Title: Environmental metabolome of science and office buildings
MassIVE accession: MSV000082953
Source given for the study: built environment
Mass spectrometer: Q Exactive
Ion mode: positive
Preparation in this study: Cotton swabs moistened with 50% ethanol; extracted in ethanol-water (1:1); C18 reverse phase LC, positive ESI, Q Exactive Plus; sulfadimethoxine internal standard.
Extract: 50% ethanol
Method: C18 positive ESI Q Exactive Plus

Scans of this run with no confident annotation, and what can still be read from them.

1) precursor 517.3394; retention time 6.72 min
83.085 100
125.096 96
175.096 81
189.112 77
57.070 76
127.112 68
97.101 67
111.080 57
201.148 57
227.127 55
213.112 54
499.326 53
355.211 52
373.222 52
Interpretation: Low-mass fragments fit 127.112 C8H15O+, 111.080 C7H11O+, 97.101 C7H13+, 83.085 C6H11+, 57.070 C4H9+. Candidate ion formulas, none certain: C26H50N2O6P+ (score 0.18, explains 90%). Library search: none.

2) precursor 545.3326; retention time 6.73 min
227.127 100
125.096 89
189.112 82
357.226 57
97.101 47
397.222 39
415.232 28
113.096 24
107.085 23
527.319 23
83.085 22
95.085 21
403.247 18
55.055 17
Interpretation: Tentative composition C28H49O10+.
Fragment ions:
527.319: C28H47O9+ (loss of H2O)
415.232: C21H35O8+
397.222: C21H33O7+
357.226: C19H33O6+
227.127: C12H19O4+
189.112: C9H17O4+
113.096: C7H13O+
107.085: C8H11+
97.101: C7H13+
95.085: C7H11+
83.085: C6H11+
55.055: C4H7+

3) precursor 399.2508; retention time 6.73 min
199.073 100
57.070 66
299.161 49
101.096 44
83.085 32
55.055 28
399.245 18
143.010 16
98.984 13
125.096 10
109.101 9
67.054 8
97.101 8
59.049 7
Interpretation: Likely Tri(butoxyethyl)phosphate, CCCCOCCOP(=O)(OCCOCCCC)OCCOCCCC (C18H39O7P, [M+H]+). Class: Organic phosphoric acids and derivatives.
Possible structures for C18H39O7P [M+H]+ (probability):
0.78 Tri(butoxyethyl)phosphate, CCCCOCCOP(=O)(OCCOCCCC)OCCOCCCC
0.22 not listed
Fragment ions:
399.245: C18H40O7P+ (precursor)
299.161: C12H28O6P+
199.073: C6H16O5P+
143.010: C2H8O5P+
109.101: C8H13+
101.096: C6H13O+
98.984: H4O4P+
97.101: C7H13+
83.085: C6H11+
67.054: C5H7+
59.049: C3H7O+
57.070: C4H9+
55.055: C4H7+

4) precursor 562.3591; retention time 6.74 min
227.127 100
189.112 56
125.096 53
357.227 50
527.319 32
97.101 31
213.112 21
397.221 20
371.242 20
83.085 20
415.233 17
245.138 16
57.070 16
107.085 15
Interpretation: Tentative composition C28H52NO10+.
Fragment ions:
527.319: C28H47O9+ (loss of H2O + NH3)
415.233: C21H35O8+
371.242: C20H35O6+
357.227: C19H33O6+
245.138: C12H21O5+
227.127: C12H19O4+
213.112: C11H17O4+
189.112: C9H17O4+
107.085: C8H11+
97.101: C7H13+
83.085: C6H11+
57.070: C4H9+

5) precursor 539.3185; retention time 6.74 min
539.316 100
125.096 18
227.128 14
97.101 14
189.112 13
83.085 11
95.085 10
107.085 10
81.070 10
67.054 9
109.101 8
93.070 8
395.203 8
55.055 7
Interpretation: Tentative composition C27H48NaO9+.
Fragment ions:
539.316: C27H48NaO9+ (precursor)
395.203: C19H32NaO7+
227.128: C12H19O4+
189.112: C9H17O4+
109.101: C8H13+
107.085: C8H11+
97.101: C7H13+
95.085: C7H11+
93.070: C7H9+
83.085: C6H11+
81.070: C6H9+
67.054: C5H7+
55.055: C4H7+

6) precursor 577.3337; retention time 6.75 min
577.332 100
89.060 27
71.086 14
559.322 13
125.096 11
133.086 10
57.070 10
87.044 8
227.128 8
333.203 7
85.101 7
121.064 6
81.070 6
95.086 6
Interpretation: Candidate ion formulas, none certain: C30H50NaO9+ (score 0.77, explains 100%). Top candidate: [M+Na]+ of C30H50O9. Assuming C30H50NaO9+: fragment formulas: 559.322 C30H48NaO8+, 333.203 C18H30NaO4+, 227.128 C12H19O4+, 133.086 C6H13O3+, 121.064 C8H9O+, 95.086 C7H11+, 89.060 C4H9O2+, 87.044 C4H7O2+, 85.101 C6H13+, 81.070 C6H9+, 71.086 C5H11+, 57.070 C4H9+. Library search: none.

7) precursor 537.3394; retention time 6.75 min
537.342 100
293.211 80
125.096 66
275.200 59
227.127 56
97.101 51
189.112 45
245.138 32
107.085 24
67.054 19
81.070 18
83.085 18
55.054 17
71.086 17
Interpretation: [M+Na]+ of C28H50O8; best candidate, uncertain: CC(C)(C)CC(C)(C)c1ccc(OCCOCCOCCOCCOCCOCCOCCO)cc1. This ion alone may not settle the call.
Fragment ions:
537.342: C28H50NaO8+ (precursor)
293.211: C18H29O3+
275.200: C18H27O2+
245.138: C12H21O5+
227.127: C12H19O4+
189.112: C9H17O4+
107.085: C8H11+
97.101: C7H13+
83.085: C6H11+
81.070: C6H9+
71.086: C5H11+
67.054: C5H7+
55.054: C4H7+

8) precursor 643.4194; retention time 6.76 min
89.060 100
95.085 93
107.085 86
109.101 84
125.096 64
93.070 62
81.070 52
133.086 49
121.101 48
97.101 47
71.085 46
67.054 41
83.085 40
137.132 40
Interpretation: Candidate ion formulas, none certain: C38H59O8+ (score 0.85, explains 96%). Top candidate: [M+H]+ of C38H58O8. Assuming C38H59O8+: assigned ions: 137.132 C10H17+, 109.101 C8H13+, 107.085 C8H11+, 97.101 C7H13+, 95.085 C7H11+, 93.070 C7H9+, 83.085 C6H11+, 81.070 C6H9+, 71.085 C5H11+, 67.054 C5H7+. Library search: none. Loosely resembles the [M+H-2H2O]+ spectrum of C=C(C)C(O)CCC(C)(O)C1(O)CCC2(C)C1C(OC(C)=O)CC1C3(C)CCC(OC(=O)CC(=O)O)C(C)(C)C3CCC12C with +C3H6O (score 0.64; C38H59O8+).

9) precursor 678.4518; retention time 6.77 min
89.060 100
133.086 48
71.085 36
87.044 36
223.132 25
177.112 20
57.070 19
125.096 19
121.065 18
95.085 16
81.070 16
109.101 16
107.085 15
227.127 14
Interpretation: Low-mass fragments fit 133.086 C6H13O3+, 121.065 C8H9O+, 109.101 C8H13+, 107.085 C8H11+, 95.085 C7H11+, 89.060 C4H9O2+, 87.044 C4H7O2+, 81.070 C6H9+, 71.085 C5H11+, 57.070 C4H9+. Commonly read as 133.086 (polyethylene glycol unit), 89.060 (polyethylene glycol unit), though other structures fit. Formula: undetermined. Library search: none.

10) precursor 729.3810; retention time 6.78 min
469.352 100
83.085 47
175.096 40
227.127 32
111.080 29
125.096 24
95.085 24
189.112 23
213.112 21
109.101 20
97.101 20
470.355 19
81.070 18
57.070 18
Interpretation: Low-mass fragments fit 111.080 C7H11O+, 109.101 C8H13+, 97.101 C7H13+, 95.085 C7H11+, 83.085 C6H11+, 81.070 C6H9+, 57.070 C4H9+. Candidate ion formulas, none certain: C38H58NaO12+ (score 0.19, explains 96%); C40H57O12+ (score 0.17, explains 100%). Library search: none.

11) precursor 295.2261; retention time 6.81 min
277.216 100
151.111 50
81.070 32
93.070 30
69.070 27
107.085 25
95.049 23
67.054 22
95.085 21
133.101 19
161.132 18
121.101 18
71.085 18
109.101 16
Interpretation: Ion C18H31O3+, likely [M+H]+ of C18H30O3; structure open. Class: Fatty Acyls.
Fragment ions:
277.216: C18H29O2+ (loss of H2O)
161.132: C12H17+
151.111: C10H15O+
133.101: C10H13+
109.101: C8H13+
107.085: C8H11+
95.085: C7H11+
95.049: C6H7O+
93.070: C7H9+
81.070: C6H9+
71.085: C5H11+
69.070: C5H9+
67.054: C5H7+

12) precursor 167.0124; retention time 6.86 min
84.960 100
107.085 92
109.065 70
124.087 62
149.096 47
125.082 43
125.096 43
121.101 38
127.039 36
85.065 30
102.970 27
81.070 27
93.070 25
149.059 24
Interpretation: Reads as calcium adduct ion (CaC5H7N2O2+). This scan alone may not settle the call.

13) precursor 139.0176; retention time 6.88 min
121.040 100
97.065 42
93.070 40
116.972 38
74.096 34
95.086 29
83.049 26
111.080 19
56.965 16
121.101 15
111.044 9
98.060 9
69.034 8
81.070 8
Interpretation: Formula: undetermined. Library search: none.

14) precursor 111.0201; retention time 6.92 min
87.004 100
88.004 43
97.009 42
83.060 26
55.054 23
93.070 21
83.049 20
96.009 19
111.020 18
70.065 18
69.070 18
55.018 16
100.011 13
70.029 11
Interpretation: Low-mass fragments fit 55.018 C3H3O+. Formula: undetermined. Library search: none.

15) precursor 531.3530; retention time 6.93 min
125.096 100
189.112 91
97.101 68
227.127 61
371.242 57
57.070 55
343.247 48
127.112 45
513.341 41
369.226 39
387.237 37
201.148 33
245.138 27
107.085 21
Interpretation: Tentative composition C28H51O9+.
Fragment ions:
513.341: C28H49O8+ (loss of H2O)
387.237: C20H35O7+
371.242: C20H35O6+
369.226: C20H33O6+
343.247: C19H35O5+
245.138: C12H21O5+
227.127: C12H19O4+
201.148: C11H21O3+
189.112: C9H17O4+
127.112: C8H15O+
107.085: C8H11+
97.101: C7H13+
57.070: C4H9+

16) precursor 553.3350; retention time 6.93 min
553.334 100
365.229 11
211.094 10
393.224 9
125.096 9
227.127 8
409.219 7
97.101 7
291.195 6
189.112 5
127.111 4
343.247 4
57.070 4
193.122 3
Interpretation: Tentative composition C28H50NaO9+.
Fragment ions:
553.334: C28H50NaO9+ (precursor)
409.219: C20H34NaO7+
393.224: C20H34NaO6+
365.229: C19H34NaO5+
343.247: C19H35O5+
291.195: C18H27O3+
227.127: C12H19O4+
211.094: C9H16NaO4+
193.122: C12H17O2+
189.112: C9H17O4+
127.111: C8H15O+
97.101: C7H13+
57.070: C4H9+

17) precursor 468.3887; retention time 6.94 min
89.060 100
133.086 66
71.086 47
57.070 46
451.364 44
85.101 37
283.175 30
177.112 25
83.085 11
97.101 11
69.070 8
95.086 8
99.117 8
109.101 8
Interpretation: [M+NH4]+ of C24H50O7; a weak lead is Hexaethylene glycol monododecyl ether, CCCCCCCCCCCCOCCOCCOCCOCCOCCOCCO or something close to it. Class: Organooxygen compounds.
Possible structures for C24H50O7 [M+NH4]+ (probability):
0.56 Hexaethylene glycol monododecyl ether, CCCCCCCCCCCCOCCOCCOCCOCCOCCOCCO
0.44 not listed
Fragment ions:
451.364: C24H51O7+ (loss of NH3)
283.175: C12H27O7+
109.101: C8H13+
99.117: C7H15+
97.101: C7H13+
95.086: C7H11+
85.101: C6H13+
83.085: C6H11+
71.086: C5H11+
69.070: C5H9+
57.070: C4H9+

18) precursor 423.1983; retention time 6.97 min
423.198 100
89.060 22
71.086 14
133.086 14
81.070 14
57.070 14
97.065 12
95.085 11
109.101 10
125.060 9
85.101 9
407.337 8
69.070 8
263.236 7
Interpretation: Ion C20H32NaO8+, likely [M+Na]+ of C20H32O8; structure open. Class: Carboxylic acids and derivatives. This ion alone may not settle the call.
Fragment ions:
423.198: C20H32NaO8+ (precursor)
133.086: C6H13O3+
125.060: C7H9O2+
109.101: C8H13+
97.065: C6H9O+
95.085: C7H11+
89.060: C4H9O2+
85.101: C6H13+
81.070: C6H9+
71.086: C5H11+
69.070: C5H9+
57.070: C4H9+

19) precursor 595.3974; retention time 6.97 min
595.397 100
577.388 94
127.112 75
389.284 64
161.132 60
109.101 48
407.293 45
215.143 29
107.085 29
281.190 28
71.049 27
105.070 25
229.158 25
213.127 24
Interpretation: Losses from the precursor: H2O to 577.388. Low-mass fragments fit 161.132 C12H17+, 127.112 C8H15O+, 109.101 C8H13+, 107.085 C8H11+, 105.070 C8H9+, 71.049 C4H7O+. Formula: undetermined. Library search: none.

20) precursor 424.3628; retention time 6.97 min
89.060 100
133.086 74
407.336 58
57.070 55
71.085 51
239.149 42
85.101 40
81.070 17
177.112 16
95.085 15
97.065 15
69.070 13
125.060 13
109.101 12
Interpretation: [M+NH4]+ of C22H46O6; a weak lead is Laureth-5, CCCCCCCCCCCCOCCOCCOCCOCCOCCO or something close to it.
Possible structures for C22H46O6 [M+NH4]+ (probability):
0.66 Laureth-5, CCCCCCCCCCCCOCCOCCOCCOCCOCCO
0.07 CCCCCC(C)CCCCCOCCOCCOCCOCCOCCO
0.06 CCCCCCCCC(C)CCOCCOCCOCCOCCOCCO
0.03 CCCCCCC(C)CCCCOCCOCCOCCOCCOCCO
0.18 not listed
Fragment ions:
407.336: C22H47O6+ (loss of NH3)
239.149: C10H23O6+
125.060: C7H9O2+
109.101: C8H13+
97.065: C6H9O+
95.085: C7H11+
85.101: C6H13+
81.070: C6H9+
71.085: C5H11+
69.070: C5H9+
57.070: C4H9+

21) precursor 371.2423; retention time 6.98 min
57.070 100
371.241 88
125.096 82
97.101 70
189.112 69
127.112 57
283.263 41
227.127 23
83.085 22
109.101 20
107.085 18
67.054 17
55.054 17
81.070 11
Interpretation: Tentative composition C20H35O6+.
Fragment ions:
371.241: C20H35O6+ (precursor)
283.263: C18H35O2+ (loss of C2O4)
227.127: C12H19O4+
189.112: C9H17O4+
127.112: C8H15O+
109.101: C8H13+
107.085: C8H11+
97.101: C7H13+
83.085: C6H11+
81.070: C6H9+
67.054: C5H7+
57.070: C4H9+
55.054: C4H7+

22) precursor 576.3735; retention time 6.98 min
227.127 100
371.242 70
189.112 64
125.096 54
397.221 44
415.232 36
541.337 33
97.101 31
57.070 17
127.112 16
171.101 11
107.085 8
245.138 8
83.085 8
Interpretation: Tentative composition C29H54NO10+.
Fragment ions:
541.337: C29H49O9+ (loss of H2O + NH3)
415.232: C21H35O8+
371.242: C20H35O6+
245.138: C12H21O5+
227.127: C12H19O4+
189.112: C9H17O4+
171.101: C9H15O3+
127.112: C8H15O+
107.085: C8H11+
97.101: C7H13+
83.085: C6H11+
57.070: C4H9+

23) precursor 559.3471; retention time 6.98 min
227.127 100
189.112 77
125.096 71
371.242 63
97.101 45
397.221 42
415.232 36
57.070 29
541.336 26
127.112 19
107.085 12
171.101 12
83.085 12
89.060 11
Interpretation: Tentative composition C29H51O10+.
Fragment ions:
541.336: C29H49O9+ (loss of H2O)
415.232: C21H35O8+
397.221: C21H33O7+
371.242: C20H35O6+
227.127: C12H19O4+
189.112: C9H17O4+
171.101: C9H15O3+
127.112: C8H15O+
107.085: C8H11+
97.101: C7H13+
89.060: C4H9O2+
83.085: C6H11+
57.070: C4H9+

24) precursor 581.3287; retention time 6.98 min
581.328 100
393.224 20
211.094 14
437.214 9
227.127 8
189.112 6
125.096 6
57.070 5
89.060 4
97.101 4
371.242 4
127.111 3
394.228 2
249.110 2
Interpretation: Tentative composition C29H50NaO10+.
Fragment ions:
581.328: C29H50NaO10+ (precursor)
437.214: C21H34NaO8+
393.224: C20H34NaO6+
371.242: C20H35O6+
249.110: C12H18NaO4+
227.127: C12H19O4+
211.094: C9H16NaO4+
189.112: C9H17O4+
127.111: C8H15O+
97.101: C7H13+
89.060: C4H9O2+
57.070: C4H9+

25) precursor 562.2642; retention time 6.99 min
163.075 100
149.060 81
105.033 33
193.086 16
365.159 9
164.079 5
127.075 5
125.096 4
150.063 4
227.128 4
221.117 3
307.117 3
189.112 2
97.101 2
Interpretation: Ion C29H40NO10+, likely [M+NH4]+ of C29H36O10; structure open.
Fragment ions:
365.159: C19H25O7+
193.086: C11H13O3+
163.075: C10H11O2+
149.060: C9H9O2+
127.075: C7H11O2+
105.033: C7H5O+

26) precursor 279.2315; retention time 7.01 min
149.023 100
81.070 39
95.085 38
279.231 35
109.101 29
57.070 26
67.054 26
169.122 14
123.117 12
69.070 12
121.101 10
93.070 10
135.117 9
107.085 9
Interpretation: The ion is C18H31O2+. Class: Fatty Acyls.
Fragment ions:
279.231: C18H31O2+ (precursor)
169.122: C10H17O2+
135.117: C10H15+
123.117: C9H15+
109.101: C8H13+
107.085: C8H11+
95.085: C7H11+
93.070: C7H9+
81.070: C6H9+
69.070: C5H9+
67.054: C5H7+
57.070: C4H9+

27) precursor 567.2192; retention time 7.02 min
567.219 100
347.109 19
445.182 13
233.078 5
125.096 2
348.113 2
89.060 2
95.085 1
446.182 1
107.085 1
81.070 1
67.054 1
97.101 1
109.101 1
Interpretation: Ion C29H36NaO10+, likely [M+Na]+ of C29H36O10; structure open.
Possible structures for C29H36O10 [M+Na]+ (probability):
0.46 10-Deacetylbaccatin III, CC(=O)OC12COC1CC(O)C1(C)C(=O)C(O)C3=C(C)C(O)CC(O)(C(OC(=O)c4ccccc4)C21)C3(C)C
0.07 C=C(C)C12OC3(C)OC1C1C(O)C(C)(O)C(O)C4(O)C(O)C(C)=CC4C1(O3)C(C)C2OC(=O)c1ccccc1
0.47 not listed
Fragment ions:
567.219: C29H36NaO10+ (precursor)
445.182: C22H30NaO8+
347.109: C16H20NaO7+
233.078: C11H14NaO4+
109.101: C8H13+
107.085: C8H11+
97.101: C7H13+
95.085: C7H11+
89.060: C4H9O2+
81.070: C6H9+
67.054: C5H7+

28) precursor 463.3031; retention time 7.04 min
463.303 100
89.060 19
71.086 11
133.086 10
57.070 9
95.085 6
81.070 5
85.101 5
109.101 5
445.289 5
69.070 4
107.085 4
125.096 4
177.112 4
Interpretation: Tentative composition C25H44NaO6+. This ion alone may not settle the call.
Fragment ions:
463.303: C25H44NaO6+ (precursor)
109.101: C8H13+
107.085: C8H11+
95.085: C7H11+
85.101: C6H13+
81.070: C6H9+
71.086: C5H11+
69.070: C5H9+
57.070: C4H9+

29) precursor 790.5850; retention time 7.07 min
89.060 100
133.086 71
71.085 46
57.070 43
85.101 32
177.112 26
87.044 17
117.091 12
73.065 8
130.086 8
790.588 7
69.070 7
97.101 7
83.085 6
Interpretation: Ion C39H84NO14+, likely [M+NH4]+ of C39H80O14; structure open. Class: Organooxygen compounds.
Possible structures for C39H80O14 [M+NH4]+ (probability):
0.26 CCCCCCCCCCCCCOCCOCCOCCOCCOCCOCCOCCOCCOCCOCCOCCOCCOCCO
0.05 CC(C)CCCCCCCCCCOCCOCCOCCOCCOCCOCCOCCOCCOCCOCCOCCOCCOCCO
0.69 not listed
Fragment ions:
790.588: C39H84NO14+ (precursor)
177.112: C8H17O4+
133.086: C6H13O3+
117.091: C6H13O2+
97.101: C7H13+
89.060: C4H9O2+
87.044: C4H7O2+
85.101: C6H13+
83.085: C6H11+
73.065: C4H9O+
71.085: C5H11+
69.070: C5H9+
57.070: C4H9+
